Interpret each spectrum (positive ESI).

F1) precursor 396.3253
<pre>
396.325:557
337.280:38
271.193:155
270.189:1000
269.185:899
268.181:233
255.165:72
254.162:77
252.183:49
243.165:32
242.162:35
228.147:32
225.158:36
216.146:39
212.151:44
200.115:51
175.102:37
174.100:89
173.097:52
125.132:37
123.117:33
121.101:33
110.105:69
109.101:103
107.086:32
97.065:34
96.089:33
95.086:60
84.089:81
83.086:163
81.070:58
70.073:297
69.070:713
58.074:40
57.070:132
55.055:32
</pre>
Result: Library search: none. Formula: undetermined. Fragments with one fitting formula: 109.101 C8H13+, 95.086 C7H11+, 83.086 C6H11+, 81.070 C6H9+, 69.070 C5H9+, 57.070 C4H9+. Retention 9.9 min.

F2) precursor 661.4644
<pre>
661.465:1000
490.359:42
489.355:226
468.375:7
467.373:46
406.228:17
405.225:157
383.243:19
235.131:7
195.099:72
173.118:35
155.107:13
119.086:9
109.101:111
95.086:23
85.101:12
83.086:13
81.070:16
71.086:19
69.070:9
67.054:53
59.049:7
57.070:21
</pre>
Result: Ion formula probably C37H66NaO8+. Retention 9.9 min.
Annotated peaks: 661.465 = precursor; 489.355 = C28H50NaO5+; 467.373 = C28H51O5+; 405.225 = C21H34NaO6+; 383.243 = C21H35O6+; 195.099 = C9H16NaO3+; 173.118 = C9H17O3+; 155.107 = C9H15O2+; 109.101 = C8H13+; 95.086 = C7H11+; 85.101 = C6H13+; 83.086 = C6H11+; 81.070 = C6H9+; 71.086 = C5H11+; 69.070 = C5H9+; 67.054 = C5H7+; 57.070 = C4H9+

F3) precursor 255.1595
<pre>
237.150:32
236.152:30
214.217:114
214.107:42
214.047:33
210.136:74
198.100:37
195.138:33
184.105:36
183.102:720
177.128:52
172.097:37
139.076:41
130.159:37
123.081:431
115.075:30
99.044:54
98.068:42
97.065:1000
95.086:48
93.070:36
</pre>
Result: Ion C14H23O4+, likely [M+H]+ of C14H22O4; structure open. Retention 9.9 min.
Annotated peaks: 183.102 = C10H15O3+ (C4H8O lost); 177.128 = C12H17O+ (C2H6O3 lost); 139.076 = C8H11O2+; 123.081 = C8H11O+; 99.044 = C5H7O2+; 97.065 = C6H9O+; 95.086 = C7H11+

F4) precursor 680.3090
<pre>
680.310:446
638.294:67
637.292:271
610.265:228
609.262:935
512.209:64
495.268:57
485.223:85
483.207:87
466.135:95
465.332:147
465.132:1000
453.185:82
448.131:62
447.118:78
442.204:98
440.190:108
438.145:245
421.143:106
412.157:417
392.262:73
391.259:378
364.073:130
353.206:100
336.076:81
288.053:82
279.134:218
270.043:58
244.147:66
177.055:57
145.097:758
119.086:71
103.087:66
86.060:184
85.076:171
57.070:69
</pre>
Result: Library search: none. Formula: undetermined. Fragments with one fitting formula: 145.097 C6H13N2O2+, 119.086 C9H11+, 103.087 C4H11N2O+, 86.060 C4H8NO+, 85.076 C4H9N2+, 57.070 C4H9+. Retention 9.9 min.

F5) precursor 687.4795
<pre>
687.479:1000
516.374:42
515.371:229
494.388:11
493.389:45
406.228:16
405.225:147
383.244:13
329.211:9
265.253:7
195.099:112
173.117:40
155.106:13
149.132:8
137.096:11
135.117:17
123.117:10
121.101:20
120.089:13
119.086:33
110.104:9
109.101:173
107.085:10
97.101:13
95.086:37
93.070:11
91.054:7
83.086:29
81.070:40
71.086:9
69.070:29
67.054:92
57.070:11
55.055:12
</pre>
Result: Ion formula probably C39H68NaO8+. Retention 9.9 min.
Annotated peaks: 687.479 = precursor; 515.371 = C30H52NaO5+; 493.389 = C30H53O5+; 405.225 = C21H34NaO6+; 383.244 = C21H35O6+; 195.099 = C9H16NaO3+; 173.117 = C9H17O3+; 155.106 = C9H15O2+; 137.096 = C9H13O+; 135.117 = C10H15+; 123.117 = C9H15+; 121.101 = C9H13+; 119.086 = C9H11+; 109.101 = C8H13+; 107.085 = C8H11+; 97.101 = C7H13+; 95.086 = C7H11+; 93.070 = C7H9+; 83.086 = C6H11+; 81.070 = C6H9+; 69.070 = C5H9+; 67.054 = C5H7+; 57.070 = C4H9+; 55.055 = C4H7+

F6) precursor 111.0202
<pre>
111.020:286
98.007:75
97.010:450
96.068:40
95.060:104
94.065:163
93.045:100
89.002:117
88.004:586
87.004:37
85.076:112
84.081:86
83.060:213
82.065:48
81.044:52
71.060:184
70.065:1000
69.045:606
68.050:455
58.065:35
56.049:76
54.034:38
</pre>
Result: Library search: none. Formula: undetermined. Retention 9.9 min.

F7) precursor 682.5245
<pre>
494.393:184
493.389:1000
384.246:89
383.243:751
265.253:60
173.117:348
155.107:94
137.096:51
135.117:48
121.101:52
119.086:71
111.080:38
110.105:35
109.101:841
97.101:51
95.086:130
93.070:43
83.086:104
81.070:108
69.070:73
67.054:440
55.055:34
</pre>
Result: Ion formula probably C39H72NO8+. Retention 9.9 min.
Annotated peaks: 493.389 = C30H53O5+; 383.243 = C21H35O6+; 265.253 = C18H33O+; 173.117 = C9H17O3+; 155.107 = C9H15O2+; 137.096 = C9H13O+; 135.117 = C10H15+; 121.101 = C9H13+; 119.086 = C9H11+; 109.101 = C8H13+; 97.101 = C7H13+; 95.086 = C7H11+; 93.070 = C7H9+; 83.086 = C6H11+; 81.070 = C6H9+; 69.070 = C5H9+; 67.054 = C5H7+

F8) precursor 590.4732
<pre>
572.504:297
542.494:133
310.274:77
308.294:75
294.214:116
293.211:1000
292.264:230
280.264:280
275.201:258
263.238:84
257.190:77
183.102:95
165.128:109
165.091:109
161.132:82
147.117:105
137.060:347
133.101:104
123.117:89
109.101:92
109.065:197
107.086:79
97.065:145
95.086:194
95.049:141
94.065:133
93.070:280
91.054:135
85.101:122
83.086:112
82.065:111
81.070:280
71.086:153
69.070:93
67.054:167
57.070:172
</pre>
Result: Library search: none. Formula: undetermined. Fragments with one fitting formula: 165.128 C11H17O+, 165.091 C10H13O2+, 161.132 C12H17+, 147.117 C11H15+, 137.060 C8H9O2+, 133.101 C10H13+, 123.117 C9H15+, 109.101 C8H13+, 109.065 C7H9O+, 107.086 C8H11+, 97.065 C6H9O+, 95.086 C7H11+, 95.049 C6H7O+, 94.065 C6H8N+, 93.070 C7H9+, 91.054 C7H7+, 85.101 C6H13+, 83.086 C6H11+, 82.065 C5H8N+, 81.070 C6H9+, 71.086 C5H11+, 69.070 C5H9+, 67.054 C5H7+, 57.070 C4H9+. Retention 9.9 min.

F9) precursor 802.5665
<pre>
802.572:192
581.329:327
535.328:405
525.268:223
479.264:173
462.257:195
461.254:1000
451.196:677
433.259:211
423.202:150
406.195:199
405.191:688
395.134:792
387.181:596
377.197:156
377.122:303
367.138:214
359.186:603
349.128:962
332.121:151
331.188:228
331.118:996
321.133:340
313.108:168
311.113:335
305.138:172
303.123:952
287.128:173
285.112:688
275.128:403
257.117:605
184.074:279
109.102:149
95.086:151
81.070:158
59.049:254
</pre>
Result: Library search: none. Formula: undetermined. Fragments with one fitting formula: 109.102 C8H13+, 95.086 C7H11+, 81.070 C6H9+, 59.049 C3H7O+. Retention 9.9 min.

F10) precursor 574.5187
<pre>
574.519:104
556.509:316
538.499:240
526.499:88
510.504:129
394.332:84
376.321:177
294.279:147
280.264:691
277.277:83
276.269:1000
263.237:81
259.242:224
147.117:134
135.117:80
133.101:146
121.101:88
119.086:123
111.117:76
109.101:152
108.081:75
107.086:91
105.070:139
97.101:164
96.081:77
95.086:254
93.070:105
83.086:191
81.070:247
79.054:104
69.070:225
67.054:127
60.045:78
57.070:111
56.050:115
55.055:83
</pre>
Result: Ion formula probably C37H68NO3+. Retention 9.9 min.
Annotated peaks: 574.519 = precursor; 556.509 = C37H66NO2+ (H2O lost); 538.499 = C37H64NO+ (2 H2O lost); 526.499 = C36H64NO+ (CH4O2 lost); 510.504 = C36H64N+ (CH2O2 + H2O lost); 394.332 = C24H44NO3+; 376.321 = C24H42NO2+; 294.279 = C19H36NO+; 280.264 = C18H34NO+; 276.269 = C19H34N+; 263.237 = C18H31O+; 259.242 = C19H31+; 147.117 = C11H15+; 135.117 = C10H15+; 133.101 = C10H13+; 121.101 = C9H13+; 119.086 = C9H11+; 111.117 = C8H15+; 109.101 = C8H13+; 108.081 = C7H10N+; 107.086 = C8H11+; 105.070 = C8H9+; 97.101 = C7H13+; 96.081 = C6H10N+; 95.086 = C7H11+; 93.070 = C7H9+; 83.086 = C6H11+; 81.070 = C6H9+; 79.054 = C6H7+; 69.070 = C5H9+; 67.054 = C5H7+; 60.045 = C2H6NO+; 57.070 = C4H9+; 56.050 = C3H6N+; 55.055 = C4H7+

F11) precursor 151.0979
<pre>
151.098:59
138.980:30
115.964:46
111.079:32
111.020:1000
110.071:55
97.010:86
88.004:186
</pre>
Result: Ion formula probably C7H11N4+. Much of the strong signal is not assigned to this ion. Retention 10.0 min.

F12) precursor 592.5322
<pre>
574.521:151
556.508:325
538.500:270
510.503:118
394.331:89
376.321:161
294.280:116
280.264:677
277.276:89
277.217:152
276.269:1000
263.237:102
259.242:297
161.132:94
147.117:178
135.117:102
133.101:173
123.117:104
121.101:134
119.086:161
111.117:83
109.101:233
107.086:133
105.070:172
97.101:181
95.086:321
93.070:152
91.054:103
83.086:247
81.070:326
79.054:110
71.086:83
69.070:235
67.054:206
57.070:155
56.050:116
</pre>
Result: Ion formula probably C37H70NO4+. Retention 10.0 min.
Annotated peaks: 574.521 = C37H68NO3+ (H2O lost); 556.508 = C37H66NO2+ (2 H2O lost); 538.500 = C37H64NO+ (3 H2O lost); 510.503 = C36H64N+ (CH6O4 lost); 394.331 = C24H44NO3+; 376.321 = C24H42NO2+; 294.280 = C19H36NO+; 280.264 = C18H34NO+; 277.217 = C18H29O2+; 276.269 = C19H34N+; 263.237 = C18H31O+; 259.242 = C19H31+; 161.132 = C12H17+; 147.117 = C11H15+; 135.117 = C10H15+; 133.101 = C10H13+; 123.117 = C9H15+; 121.101 = C9H13+; 119.086 = C9H11+; 111.117 = C8H15+; 109.101 = C8H13+; 107.086 = C8H11+; 105.070 = C8H9+; 97.101 = C7H13+; 95.086 = C7H11+; 93.070 = C7H9+; 91.054 = C7H7+; 83.086 = C6H11+; 81.070 = C6H9+; 79.054 = C6H7+; 71.086 = C5H11+; 69.070 = C5H9+; 67.054 = C5H7+; 57.070 = C4H9+; 56.050 = C3H6N+

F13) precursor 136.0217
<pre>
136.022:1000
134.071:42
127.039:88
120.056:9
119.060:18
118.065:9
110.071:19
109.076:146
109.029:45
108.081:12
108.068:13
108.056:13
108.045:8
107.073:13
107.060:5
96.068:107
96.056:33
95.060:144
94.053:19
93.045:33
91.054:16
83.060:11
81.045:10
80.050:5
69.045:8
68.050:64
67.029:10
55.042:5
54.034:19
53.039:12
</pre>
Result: Ion formula probably C7H6NS+. This spectrum alone may not be enough to confirm it. Retention 10.0 min.

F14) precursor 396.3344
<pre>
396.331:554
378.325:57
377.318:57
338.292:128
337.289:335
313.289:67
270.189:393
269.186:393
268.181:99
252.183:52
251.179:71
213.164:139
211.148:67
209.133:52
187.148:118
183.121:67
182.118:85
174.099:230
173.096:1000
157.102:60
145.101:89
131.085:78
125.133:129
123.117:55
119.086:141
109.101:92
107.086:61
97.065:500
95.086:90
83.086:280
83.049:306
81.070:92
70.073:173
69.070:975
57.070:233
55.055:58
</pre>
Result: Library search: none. Formula: undetermined. Fragments with one fitting formula: 157.102 C12H13+, 145.101 C11H13+, 131.085 C10H11+, 125.133 C9H17+, 123.117 C9H15+, 119.086 C9H11+, 109.101 C8H13+, 107.086 C8H11+, 97.065 C6H9O+, 95.086 C7H11+, 83.086 C6H11+, 83.049 C5H7O+, 81.070 C6H9+, 69.070 C5H9+, 57.070 C4H9+, 55.055 C4H7+. Retention 10.0 min.

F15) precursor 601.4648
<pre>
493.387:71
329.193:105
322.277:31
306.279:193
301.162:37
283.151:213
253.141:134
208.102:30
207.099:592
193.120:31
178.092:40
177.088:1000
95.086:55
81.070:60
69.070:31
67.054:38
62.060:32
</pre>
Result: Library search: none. Formula: undetermined. Fragments with one fitting formula: 95.086 C7H11+, 81.070 C6H9+. Retention 10.0 min.

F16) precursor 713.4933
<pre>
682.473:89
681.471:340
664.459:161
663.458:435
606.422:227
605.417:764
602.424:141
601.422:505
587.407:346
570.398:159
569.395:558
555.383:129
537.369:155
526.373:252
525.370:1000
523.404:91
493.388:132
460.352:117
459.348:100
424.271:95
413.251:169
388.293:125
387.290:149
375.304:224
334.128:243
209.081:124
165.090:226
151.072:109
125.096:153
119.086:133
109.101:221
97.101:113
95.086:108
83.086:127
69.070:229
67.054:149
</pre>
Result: Ion formula probably C41H70NaO8+. This ion alone may not settle the call. Retention 10.0 min.

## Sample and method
Species: Alternaria
Instrument: Q Exactive
Run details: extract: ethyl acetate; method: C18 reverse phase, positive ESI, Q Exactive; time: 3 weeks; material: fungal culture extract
Title: Chemical and Genetic Fungal Diversity
Accession: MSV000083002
